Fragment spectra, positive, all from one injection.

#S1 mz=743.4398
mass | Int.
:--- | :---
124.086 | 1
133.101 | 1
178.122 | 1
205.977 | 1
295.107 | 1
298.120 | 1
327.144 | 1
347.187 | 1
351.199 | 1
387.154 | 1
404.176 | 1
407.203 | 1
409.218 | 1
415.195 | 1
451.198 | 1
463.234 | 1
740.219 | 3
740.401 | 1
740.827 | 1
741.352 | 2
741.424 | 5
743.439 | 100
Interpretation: Small ions: 124.086 C6H10N3+. It comes off at 3.4 min.

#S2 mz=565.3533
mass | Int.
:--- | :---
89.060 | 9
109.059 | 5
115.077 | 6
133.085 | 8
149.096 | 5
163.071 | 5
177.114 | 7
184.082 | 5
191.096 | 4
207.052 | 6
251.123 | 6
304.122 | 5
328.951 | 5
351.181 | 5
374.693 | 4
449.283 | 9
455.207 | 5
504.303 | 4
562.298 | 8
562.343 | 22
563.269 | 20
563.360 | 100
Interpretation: Small ions: 149.096 C10H13O+, 89.060 C4H9O2+. It comes off at 4.6 min.

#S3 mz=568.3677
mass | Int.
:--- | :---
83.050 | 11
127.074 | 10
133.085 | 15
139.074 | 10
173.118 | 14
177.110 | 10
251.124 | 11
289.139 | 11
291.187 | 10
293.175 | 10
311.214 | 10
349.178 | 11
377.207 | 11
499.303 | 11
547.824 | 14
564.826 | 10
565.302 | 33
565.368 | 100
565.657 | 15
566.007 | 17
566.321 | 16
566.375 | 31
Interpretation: Small ions: 173.118 C9H17O3+, 83.050 C5H7O+. It comes off at 4.6 min.

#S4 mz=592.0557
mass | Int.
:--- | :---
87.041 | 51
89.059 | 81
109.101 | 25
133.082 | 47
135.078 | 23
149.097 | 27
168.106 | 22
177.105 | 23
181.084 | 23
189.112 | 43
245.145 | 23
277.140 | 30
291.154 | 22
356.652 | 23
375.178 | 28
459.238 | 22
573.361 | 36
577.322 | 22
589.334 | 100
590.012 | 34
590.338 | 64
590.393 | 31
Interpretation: Small ions: 109.101 C8H13+, 89.059 C4H9O2+. It comes off at 4.7 min.

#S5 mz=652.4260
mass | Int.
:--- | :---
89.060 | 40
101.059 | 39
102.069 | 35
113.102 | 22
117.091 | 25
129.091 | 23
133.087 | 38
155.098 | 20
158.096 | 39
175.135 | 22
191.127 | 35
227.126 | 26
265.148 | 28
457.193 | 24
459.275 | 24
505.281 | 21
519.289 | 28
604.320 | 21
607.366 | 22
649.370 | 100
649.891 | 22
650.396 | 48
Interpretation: Neutral losses: C2H7N to 607.366. Small ions: 158.096 C11H12N+, 129.091 C7H13O2+, 89.060 C4H9O2+. It comes off at 4.8 min.

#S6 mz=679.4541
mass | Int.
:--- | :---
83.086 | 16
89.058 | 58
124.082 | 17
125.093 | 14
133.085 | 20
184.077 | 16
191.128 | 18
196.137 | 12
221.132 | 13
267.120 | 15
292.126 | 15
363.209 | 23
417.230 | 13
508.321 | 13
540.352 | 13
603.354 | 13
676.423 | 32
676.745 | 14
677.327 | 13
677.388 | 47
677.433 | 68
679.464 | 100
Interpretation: Small ions: 83.086 C6H11+. It comes off at 5.1 min.
